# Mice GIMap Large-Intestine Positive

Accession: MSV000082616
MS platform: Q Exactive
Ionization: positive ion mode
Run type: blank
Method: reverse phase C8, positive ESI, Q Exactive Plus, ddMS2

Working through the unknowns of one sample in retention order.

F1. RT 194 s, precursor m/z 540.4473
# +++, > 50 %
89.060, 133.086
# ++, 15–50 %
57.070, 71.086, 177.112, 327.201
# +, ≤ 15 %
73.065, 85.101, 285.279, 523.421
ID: Tentatively CCCCCCCCCCCCCCOCCOCCOCCOCCOCCOCCOCCO or a related isomer (C28H58O8, [M+NH4]+).
Candidates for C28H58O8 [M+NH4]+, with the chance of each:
CCCCCCCCCCCCCCOCCOCCOCCOCCOCCOCCOCCO 0.57
none of these 0.43
Fragment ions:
m/z 523.421 C28H59O8+ loss of NH3
m/z 327.201 C14H31O8+
m/z 285.279 C18H37O2+
m/z 85.101 C6H13+
m/z 73.065 C4H9O+
m/z 71.086 C5H11+
m/z 57.070 C4H9+

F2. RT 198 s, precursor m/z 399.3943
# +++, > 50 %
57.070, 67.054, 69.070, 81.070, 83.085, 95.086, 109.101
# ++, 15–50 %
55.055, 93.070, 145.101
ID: Formula candidates: C24H51N2O2+ 0.58. The first would be C24H50N2O2 as [M+H]+. If C24H51N2O2+: main product ions: 145.101 C11H13+, 109.101 C8H13+, 95.086 C7H11+, 93.070 C7H9+, 83.085 C6H11+, 81.070 C6H9+, 69.070 C5H9+, 67.054 C5H7+, 57.070 C4H9+, 55.055 C4H7+. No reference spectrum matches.

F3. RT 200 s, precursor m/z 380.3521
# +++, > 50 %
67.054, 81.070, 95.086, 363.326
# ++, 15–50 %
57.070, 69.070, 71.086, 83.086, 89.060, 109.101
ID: Ion C24H46NO2+, likely [M+NH4]+ of C24H42O2; structure open.
Fragment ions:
m/z 363.326 C24H43O2+ loss of NH3
m/z 109.101 C8H13+
m/z 95.086 C7H11+
m/z 83.086 C6H11+
m/z 81.070 C6H9+
m/z 71.086 C5H11+
m/z 69.070 C5H9+
m/z 67.054 C5H7+
m/z 57.070 C4H9+

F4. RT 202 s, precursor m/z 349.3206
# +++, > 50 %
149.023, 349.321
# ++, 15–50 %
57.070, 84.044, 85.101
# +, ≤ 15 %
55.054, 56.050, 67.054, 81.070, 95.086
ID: Small ions: 95.086 C7H11+, 85.101 C6H13+, 84.044 C4H6NO+, 81.070 C6H9+, 67.054 C5H7+, 57.070 C4H9+, 56.050 C3H6N+, 55.054 C4H7+. Commonly read as 84.044 (glutamate or glutamine fragment), though other structures fit. No formula scored well. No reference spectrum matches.

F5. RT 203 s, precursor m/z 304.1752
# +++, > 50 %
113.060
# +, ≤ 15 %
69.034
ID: [M+NH4]+ of C14H22O6, probably C=C(C)C(=O)OCCOCCOCCOC(=O)C(=C)C. Class: Carboxylic acids and derivatives.
Candidates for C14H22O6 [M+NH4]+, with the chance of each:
C=C(C)C(=O)OCCOCCOCCOC(=O)C(=C)C 0.75
none of these 0.25
Fragment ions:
m/z 113.060 C6H9O2+ loss of C8H17NO4
m/z 69.034 C4H5O+

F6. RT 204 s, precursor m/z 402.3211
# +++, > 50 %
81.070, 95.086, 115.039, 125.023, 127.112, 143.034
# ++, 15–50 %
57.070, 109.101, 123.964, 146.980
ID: Best ion formula, uncertain: C22H44NO5+.
Fragment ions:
m/z 143.034 C6H7O4+
m/z 127.112 C8H15O+
m/z 125.023 C6H5O3+
m/z 115.039 C5H7O3+
m/z 109.101 C8H13+
m/z 95.086 C7H11+
m/z 81.070 C6H9+
m/z 57.070 C4H9+

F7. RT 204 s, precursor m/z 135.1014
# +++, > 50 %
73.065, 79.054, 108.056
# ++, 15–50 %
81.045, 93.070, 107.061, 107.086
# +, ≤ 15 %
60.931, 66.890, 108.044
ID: Ion C6H15O3+, likely [M+H]+ of C6H14O3; structure open.

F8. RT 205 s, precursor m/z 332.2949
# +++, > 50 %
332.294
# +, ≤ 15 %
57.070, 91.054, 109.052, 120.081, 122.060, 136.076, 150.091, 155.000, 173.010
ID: Best ion formula, uncertain: C22H38NO+.
Fragment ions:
m/z 332.294 C22H38NO+ precursor
m/z 150.091 C9H12NO+ loss of C13H26
m/z 136.076 C8H10NO+ loss of C14H28
m/z 122.060 C7H8NO+
m/z 120.081 C8H10N+
m/z 109.052 C6H7NO+•
m/z 91.054 C7H7+
m/z 57.070 C4H9+

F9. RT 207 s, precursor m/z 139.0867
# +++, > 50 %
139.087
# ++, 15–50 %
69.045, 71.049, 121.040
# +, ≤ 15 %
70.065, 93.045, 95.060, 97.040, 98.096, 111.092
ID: Ion C7H11N2O+, likely [M+H]+ of C7H10N2O; structure open.
Candidates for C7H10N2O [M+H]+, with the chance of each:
1-imidazol-1-ylbutan-1-one, CCCC(=O)n1ccnc1 0.16
4-imidazol-1-ylbutan-2-one, CC(=O)CCn1ccnc1 0.04
none of these 0.80
Fragment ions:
m/z 139.087 C7H11N2O+ precursor
m/z 111.092 C6H11N2+ loss of CO
m/z 97.040 C4H5N2O+ loss of C3H6
m/z 95.060 C5H7N2+ loss of C2H4O
m/z 93.045 C5H5N2+ loss of C2H6O
m/z 71.049 C4H7O+ loss of C3H4N2
m/z 70.065 C4H8N+ loss of C3H3NO
m/z 69.045 C3H5N2+ loss of C4H6O

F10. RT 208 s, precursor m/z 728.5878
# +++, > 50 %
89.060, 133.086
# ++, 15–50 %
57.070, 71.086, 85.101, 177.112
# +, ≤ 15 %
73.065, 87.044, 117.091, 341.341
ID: Tentatively CCCCCCCCCCCCCCCCCCOCCOCCOCCOCCOCCOCCOCCOCCOCCOCCO or a related isomer (C38H78O11, [M+NH4]+). Class: Organooxygen compounds.
Candidates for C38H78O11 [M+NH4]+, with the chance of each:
CCCCCCCCCCCCCCCCCCOCCOCCOCCOCCOCCOCCOCCOCCOCCOCCO 0.69
none of these 0.31
Fragment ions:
m/z 341.341 C22H45O2+
m/z 117.091 C6H13O2+
m/z 87.044 C4H7O2+
m/z 85.101 C6H13+
m/z 73.065 C4H9O+
m/z 71.086 C5H11+
m/z 57.070 C4H9+

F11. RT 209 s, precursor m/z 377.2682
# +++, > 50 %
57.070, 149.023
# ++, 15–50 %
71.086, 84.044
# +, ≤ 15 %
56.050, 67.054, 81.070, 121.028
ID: Ion C23H37O4+, likely [M+H]+ of C23H36O4; structure open.
Candidates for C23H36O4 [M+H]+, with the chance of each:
CC(C)CCCCCOC(=O)c1ccccc1C(=O)OCCCCC(C)C (in silico) 0.12
none of these 0.88
Fragment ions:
m/z 149.023 C8H5O3+
m/z 81.070 C6H9+
m/z 71.086 C5H11+
m/z 57.070 C4H9+

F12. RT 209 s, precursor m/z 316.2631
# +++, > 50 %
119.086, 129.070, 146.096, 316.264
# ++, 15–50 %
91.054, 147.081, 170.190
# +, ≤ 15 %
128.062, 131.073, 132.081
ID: Ion C21H34NO+, likely [M+H]+ of C21H33NO; structure open.
Fragment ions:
m/z 316.264 C21H34NO+ precursor
m/z 170.190 C11H24N+ loss of C10H10O
m/z 147.081 C10H11O+ loss of C11H23N
m/z 146.096 C10H12N+ loss of C11H22O
m/z 132.081 C9H10N+ loss of C12H24O
m/z 129.070 C10H9+ loss of C11H25NO
m/z 128.062 C10H8+•
m/z 119.086 C9H11+ loss of C12H23NO
m/z 91.054 C7H7+

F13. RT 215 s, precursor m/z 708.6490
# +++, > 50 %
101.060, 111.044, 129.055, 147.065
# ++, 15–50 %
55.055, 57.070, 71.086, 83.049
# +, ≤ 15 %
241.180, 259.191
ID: Formula candidates: C44H86NO5+ 0.81. The first would be C44H82O5 as [M+NH4]+. If C44H86NO5+: assigned ions: 259.191 C14H27O4+, 241.180 C14H25O3+, 147.065 C6H11O4+, 129.055 C6H9O3+, 111.044 C6H7O2+, 101.060 C5H9O2+, 83.049 C5H7O+, 71.086 C5H11+, 57.070 C4H9+, 55.055 C4H7+. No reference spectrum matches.

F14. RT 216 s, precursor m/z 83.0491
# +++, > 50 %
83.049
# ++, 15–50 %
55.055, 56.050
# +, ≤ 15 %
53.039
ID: Ion C5H7O+, likely [M+H]+ of C5H6O; structure open.

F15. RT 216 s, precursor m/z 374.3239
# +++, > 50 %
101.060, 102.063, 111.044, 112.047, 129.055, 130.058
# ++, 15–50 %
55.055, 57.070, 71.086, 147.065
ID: Small ions: 147.065 C6H11O4+, 129.055 C6H9O3+, 111.044 C6H7O2+, 101.060 C5H9O2+, 71.086 C5H11+, 57.070 C4H9+, 55.055 C4H7+. No formula scored well. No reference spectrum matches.

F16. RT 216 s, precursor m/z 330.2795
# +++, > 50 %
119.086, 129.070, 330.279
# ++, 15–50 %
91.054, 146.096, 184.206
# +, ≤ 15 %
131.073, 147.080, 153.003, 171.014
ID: Ion C22H36NO+, likely [M+H]+ of C22H35NO; structure open.
Fragment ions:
m/z 330.279 C22H36NO+ precursor
m/z 184.206 C12H26N+ loss of C10H10O
m/z 147.080 C10H11O+ loss of C12H25N
m/z 146.096 C10H12N+ loss of C12H24O
m/z 129.070 C10H9+
m/z 119.086 C9H11+
m/z 91.054 C7H7+

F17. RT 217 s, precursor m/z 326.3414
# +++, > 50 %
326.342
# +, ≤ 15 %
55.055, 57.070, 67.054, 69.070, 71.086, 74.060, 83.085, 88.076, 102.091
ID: Tentatively henicosanamide, CCCCCCCCCCCCCCCCCCCCC(N)=O or a related isomer (C21H43NO, [M+H]+).
Candidates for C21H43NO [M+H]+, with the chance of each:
henicosanamide, CCCCCCCCCCCCCCCCCCCCC(N)=O 0.53
none of these 0.47
Fragment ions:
m/z 326.342 C21H44NO+ precursor
m/z 102.091 C5H12NO+
m/z 88.076 C4H10NO+
m/z 83.085 C6H11+
m/z 74.060 C3H8NO+
m/z 71.086 C5H11+
m/z 69.070 C5H9+
m/z 67.054 C5H7+
m/z 57.070 C4H9+
m/z 55.055 C4H7+

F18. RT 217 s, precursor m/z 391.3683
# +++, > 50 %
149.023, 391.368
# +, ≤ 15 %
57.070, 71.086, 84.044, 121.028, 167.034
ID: Small ions: 84.044 C4H6NO+, 71.086 C5H11+, 57.070 C4H9+. No formula scored well. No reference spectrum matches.

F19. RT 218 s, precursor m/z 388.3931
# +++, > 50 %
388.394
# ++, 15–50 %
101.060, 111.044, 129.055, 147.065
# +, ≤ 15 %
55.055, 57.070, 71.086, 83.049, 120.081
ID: Small ions: 147.065 C6H11O4+, 129.055 C6H9O3+, 120.081 C8H10N+, 111.044 C6H7O2+, 101.060 C5H9O2+, 83.049 C5H7O+, 71.086 C5H11+, 57.070 C4H9+, 55.055 C4H7+. Commonly read as 120.081 (phenylalanine immonium), though other structures fit. No formula scored well. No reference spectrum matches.

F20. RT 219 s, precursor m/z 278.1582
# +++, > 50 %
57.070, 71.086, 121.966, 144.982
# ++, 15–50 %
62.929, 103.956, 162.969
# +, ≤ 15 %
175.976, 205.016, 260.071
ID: Small ions: 71.086 C5H11+, 57.070 C4H9+. No formula scored well. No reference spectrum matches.

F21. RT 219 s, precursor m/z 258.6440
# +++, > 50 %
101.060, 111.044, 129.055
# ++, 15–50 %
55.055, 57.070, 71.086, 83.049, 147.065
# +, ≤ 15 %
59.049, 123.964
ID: Small ions: 57.070 C4H9+, 55.055 C4H7+. No formula scored well. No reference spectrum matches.

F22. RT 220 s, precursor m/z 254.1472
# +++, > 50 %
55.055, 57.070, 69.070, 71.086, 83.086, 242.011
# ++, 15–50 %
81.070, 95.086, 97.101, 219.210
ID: Small ions: 97.101 C7H13+, 95.086 C7H11+, 83.086 C6H11+, 81.070 C6H9+, 71.086 C5H11+, 69.070 C5H9+, 57.070 C4H9+, 55.055 C4H7+. No formula scored well. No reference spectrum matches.

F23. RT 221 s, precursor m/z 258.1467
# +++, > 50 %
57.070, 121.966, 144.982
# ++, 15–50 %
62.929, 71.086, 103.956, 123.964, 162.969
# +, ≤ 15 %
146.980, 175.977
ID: Small ions: 71.086 C5H11+, 57.070 C4H9+. No formula scored well. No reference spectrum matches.

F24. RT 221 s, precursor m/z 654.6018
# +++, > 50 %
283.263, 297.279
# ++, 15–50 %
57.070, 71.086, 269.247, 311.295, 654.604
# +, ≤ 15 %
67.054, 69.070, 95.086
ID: Best ion formula, uncertain: C40H80NO5+.
Fragment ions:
m/z 654.604 C40H80NO5+ precursor
m/z 311.295 C20H39O2+
m/z 297.279 C19H37O2+
m/z 283.263 C18H35O2+
m/z 269.247 C17H33O2+
m/z 95.086 C7H11+
m/z 71.086 C5H11+
m/z 69.070 C5H9+
m/z 67.054 C5H7+
m/z 57.070 C4H9+

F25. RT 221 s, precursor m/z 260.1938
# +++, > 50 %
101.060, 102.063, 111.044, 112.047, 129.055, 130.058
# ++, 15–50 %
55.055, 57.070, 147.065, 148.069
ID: Likely Mono(2-ethylhexyl) adipate, CCCCC(CC)COC(=O)CCCCC(=O)O or a close isomer (C14H26O4, [M+H]+). The selected precursor is its M+1 isotope peak.

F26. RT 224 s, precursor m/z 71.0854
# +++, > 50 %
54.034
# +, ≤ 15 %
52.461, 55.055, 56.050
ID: Composition C5H11+; not identified further. May be an in-source fragment.

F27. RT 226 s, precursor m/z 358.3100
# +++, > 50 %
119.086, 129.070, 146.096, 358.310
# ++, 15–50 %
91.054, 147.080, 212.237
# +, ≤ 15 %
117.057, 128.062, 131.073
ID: Best ion formula, uncertain: C24H40NO+.
Fragment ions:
m/z 358.310 C24H40NO+ precursor
m/z 212.237 C14H30N+ loss of C10H10O
m/z 147.080 C10H11O+
m/z 146.096 C10H12N+
m/z 129.070 C10H9+
m/z 128.062 C10H8+•
m/z 119.086 C9H11+
m/z 91.054 C7H7+

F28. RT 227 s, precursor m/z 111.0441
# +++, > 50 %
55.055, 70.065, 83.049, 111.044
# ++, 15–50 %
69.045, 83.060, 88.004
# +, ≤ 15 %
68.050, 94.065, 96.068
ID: Losses from the precursor: CO to 83.049. Small ions: 83.049 C5H7O+, 69.045 C3H5N2+, 55.055 C4H7+. No formula scored well. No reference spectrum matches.

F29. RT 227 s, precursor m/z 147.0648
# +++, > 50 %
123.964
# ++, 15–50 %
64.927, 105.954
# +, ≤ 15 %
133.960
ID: Best ion formula, uncertain: C6H11O4+. May be an in-source fragment. Much of the strong signal is not assigned to this ion.

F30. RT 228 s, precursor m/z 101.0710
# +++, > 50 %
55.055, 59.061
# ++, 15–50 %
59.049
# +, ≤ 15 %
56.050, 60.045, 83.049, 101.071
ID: Ion C4H9N2O+, likely [M+H]+ of C4H8N2O; structure open.
Fragment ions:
m/z 101.071 C4H9N2O+ precursor
m/z 60.045 C2H6NO+ loss of C2H3N
m/z 59.061 C2H7N2+ loss of C2H2O
m/z 59.049 C3H7O+ loss of CH2N2
m/z 56.050 C3H6N+ loss of CH3NO

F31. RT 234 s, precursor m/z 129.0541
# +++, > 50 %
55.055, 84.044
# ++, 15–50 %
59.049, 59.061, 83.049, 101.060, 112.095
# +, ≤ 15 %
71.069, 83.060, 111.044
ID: Losses from the precursor: H2O to 111.044, CO to 101.060, CH2O2 to 83.049, C2H2O3 to 55.055. Small ions: 111.044 C6H7O2+, 101.060 C5H9O2+, 84.044 C4H6NO+, 83.060 C4H7N2+, 83.049 C5H7O+, 59.061 C2H7N2+, 59.049 C3H7O+, 55.055 C4H7+. Commonly read as 84.044 (glutamate or glutamine fragment), though other structures fit. No formula scored well. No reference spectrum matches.

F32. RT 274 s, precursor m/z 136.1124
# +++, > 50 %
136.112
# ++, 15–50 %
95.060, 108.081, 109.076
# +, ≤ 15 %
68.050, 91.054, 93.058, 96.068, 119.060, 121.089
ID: Composition C9H14N+; not identified further.

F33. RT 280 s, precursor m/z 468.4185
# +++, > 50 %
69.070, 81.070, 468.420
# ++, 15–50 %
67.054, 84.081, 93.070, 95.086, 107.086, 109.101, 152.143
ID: Ion C32H54NO+, likely [M+H]+ of C32H53NO; structure open.
Fragment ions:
m/z 468.420 C32H54NO+ precursor
m/z 152.143 C10H18N+
m/z 109.101 C8H13+
m/z 107.086 C8H11+
m/z 95.086 C7H11+
m/z 93.070 C7H9+
m/z 84.081 C5H10N+
m/z 81.070 C6H9+
m/z 69.070 C5H9+
m/z 67.054 C5H7+

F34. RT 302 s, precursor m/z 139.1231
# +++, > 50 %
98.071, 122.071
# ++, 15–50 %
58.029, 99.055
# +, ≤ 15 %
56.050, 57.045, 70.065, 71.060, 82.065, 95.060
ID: Composition C8H15N2+; not identified further. Another ion of the same compound would help confirm this. Much of the strong signal is not assigned to this ion.
